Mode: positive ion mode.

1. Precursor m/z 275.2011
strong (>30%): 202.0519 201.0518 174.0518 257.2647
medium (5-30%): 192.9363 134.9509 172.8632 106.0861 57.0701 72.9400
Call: Ion formula probably C18H27O2+. The call may need more than this one scan. RT = 1564 s

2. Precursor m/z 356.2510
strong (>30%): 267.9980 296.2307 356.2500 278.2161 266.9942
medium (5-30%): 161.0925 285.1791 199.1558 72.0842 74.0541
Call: Precursor loses C2H4O2 to 296.2307. RT = 1565 s

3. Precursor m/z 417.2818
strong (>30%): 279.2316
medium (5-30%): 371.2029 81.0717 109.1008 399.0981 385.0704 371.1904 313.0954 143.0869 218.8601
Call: By mass alone: 109.1008 C8H13+. RT = 1566 s

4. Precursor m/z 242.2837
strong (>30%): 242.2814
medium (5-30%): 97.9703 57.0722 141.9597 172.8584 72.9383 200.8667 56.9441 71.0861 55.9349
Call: By mass alone: 71.0861 C5H11+. RT = 1572 s

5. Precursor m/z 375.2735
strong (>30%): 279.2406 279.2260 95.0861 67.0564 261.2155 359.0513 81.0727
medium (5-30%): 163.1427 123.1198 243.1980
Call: By mass alone: 95.0861 C7H11+. RT = 1576 s

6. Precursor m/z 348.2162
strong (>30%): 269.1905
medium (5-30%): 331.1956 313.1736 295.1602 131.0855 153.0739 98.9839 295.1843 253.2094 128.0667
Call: Composition C20H30NO4+; not identified further. Much of the strong signal is not assigned to this ion. RT = 1579 s

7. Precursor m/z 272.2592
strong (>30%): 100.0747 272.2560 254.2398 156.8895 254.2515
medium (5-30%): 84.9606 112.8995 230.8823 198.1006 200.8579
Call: No confident match or formula. RT = 1582 s

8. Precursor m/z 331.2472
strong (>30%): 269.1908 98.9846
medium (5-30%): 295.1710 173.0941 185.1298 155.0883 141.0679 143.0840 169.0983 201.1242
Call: Unknown. RT = 1583 s

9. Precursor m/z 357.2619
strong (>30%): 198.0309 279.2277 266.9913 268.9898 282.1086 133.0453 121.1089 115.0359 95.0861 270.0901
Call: By mass alone: 95.0861 C7H11+. RT = 1585 s

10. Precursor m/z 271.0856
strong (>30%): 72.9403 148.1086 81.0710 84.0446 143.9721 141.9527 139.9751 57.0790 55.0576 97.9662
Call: By mass alone: 84.0446 C4H6NO+, 81.0710 C6H9+. RT = 1586 s

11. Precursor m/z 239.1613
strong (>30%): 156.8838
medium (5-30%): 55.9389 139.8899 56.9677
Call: Ion formula probably C12H24NaO3+. This ion alone may not settle the call. Much of the strong signal is not assigned to this ion. RT = 1589 s

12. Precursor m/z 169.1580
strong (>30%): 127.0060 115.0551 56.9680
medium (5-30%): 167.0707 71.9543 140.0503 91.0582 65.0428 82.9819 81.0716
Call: Ion formula probably C11H21O+. Much of the strong signal is not assigned to this ion. RT = 1595 s

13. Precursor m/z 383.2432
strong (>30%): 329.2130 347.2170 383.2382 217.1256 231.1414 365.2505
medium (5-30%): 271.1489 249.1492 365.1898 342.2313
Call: Precursor loses 3 H2O to 329.2130. RT = 1595 s

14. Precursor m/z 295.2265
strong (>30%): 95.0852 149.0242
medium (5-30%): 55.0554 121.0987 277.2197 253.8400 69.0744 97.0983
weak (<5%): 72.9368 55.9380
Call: Composition C18H31O3+; not identified further. RT = 1598 s

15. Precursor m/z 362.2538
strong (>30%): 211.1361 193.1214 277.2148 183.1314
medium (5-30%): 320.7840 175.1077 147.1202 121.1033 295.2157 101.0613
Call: Candidate ion formulas, none certain: C18H36NO6+, score 0.10. RT = 1604 s

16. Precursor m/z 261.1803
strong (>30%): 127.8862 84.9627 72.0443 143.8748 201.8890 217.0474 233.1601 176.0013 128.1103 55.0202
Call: Ion formula probably C12H25N2O4+. The call may need more than this one scan. Much of the strong signal is not assigned to this ion. RT = 1605 s

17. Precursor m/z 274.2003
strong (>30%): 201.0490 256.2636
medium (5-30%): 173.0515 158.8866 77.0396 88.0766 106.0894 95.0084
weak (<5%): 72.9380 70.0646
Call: Ion formula probably C14H28NO4+. The call may need more than this one scan. RT = 1607 s

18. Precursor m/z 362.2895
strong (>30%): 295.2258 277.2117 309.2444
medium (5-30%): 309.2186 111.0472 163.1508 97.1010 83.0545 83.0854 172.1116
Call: Ion formula probably C19H40NO5+. RT = 1608 s.
Peak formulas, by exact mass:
- 83.0854 C6H11+
- 97.1010 C7H13+
- 172.1116 C12H14N+ (C7H26O5 lost)
- 295.2258 C18H31O3+ (CH9NO2 lost)
- 309.2444 C19H33O3+ (2 H2O + NH3 lost)

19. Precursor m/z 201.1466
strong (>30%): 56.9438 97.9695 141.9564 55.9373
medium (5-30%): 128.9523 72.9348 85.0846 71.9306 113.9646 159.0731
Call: Likely inorganic or metal-containing ion. RT = 1611 s

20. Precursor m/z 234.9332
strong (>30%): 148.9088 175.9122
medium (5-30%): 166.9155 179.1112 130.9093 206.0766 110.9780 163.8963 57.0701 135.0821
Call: Unknown. RT = 1611 s

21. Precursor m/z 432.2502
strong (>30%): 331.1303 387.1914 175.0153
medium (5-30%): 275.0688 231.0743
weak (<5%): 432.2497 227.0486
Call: Candidate ion formulas, none certain: C21H39NO6P+, score 0.27. RT = 1614 s

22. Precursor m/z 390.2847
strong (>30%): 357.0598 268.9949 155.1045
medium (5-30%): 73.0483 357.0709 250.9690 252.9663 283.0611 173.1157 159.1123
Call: Ion formula probably C20H40NO6+. This ion alone may not settle the call. Much of the strong signal is not assigned to this ion. RT = 1619 s

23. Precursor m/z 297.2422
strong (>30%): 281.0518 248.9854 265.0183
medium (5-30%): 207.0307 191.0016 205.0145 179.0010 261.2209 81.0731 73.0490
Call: Likely siloxane background ion. A better scan would help confirm this. RT = 1623 s

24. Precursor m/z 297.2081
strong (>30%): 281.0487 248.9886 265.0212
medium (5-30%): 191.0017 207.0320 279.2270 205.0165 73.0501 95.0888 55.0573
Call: Not annotated. RT = 1625 s

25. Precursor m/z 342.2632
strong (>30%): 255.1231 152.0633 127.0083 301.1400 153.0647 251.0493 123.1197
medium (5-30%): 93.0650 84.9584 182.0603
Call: Not annotated. RT = 1625 s

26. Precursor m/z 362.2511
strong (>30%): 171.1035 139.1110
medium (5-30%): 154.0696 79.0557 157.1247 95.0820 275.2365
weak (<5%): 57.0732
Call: Candidate ion formulas, none certain: C22H36NOS+, score 0.13. RT = 1629 s

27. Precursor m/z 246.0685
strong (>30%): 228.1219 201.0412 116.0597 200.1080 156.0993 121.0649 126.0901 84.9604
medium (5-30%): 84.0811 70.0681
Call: Not annotated. RT = 1630 s

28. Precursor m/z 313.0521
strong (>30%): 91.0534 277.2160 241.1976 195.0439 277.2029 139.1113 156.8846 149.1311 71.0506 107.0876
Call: Unassigned. RT = 1632 s

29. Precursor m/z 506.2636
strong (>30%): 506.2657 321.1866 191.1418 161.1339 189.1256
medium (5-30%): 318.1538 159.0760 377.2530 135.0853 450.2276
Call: By mass alone: 159.0760 C6H11N2O3+. RT = 1639 s

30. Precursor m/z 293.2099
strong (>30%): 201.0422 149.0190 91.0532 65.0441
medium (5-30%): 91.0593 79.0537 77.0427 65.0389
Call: By mass alone: 79.0537 C6H7+, 65.0389 C5H5+. RT = 1647 s

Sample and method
Source given for the study: vinegar
Instrument: Agilent 5977B,  TripleTOF5600
Material: commercial vinegar
Study: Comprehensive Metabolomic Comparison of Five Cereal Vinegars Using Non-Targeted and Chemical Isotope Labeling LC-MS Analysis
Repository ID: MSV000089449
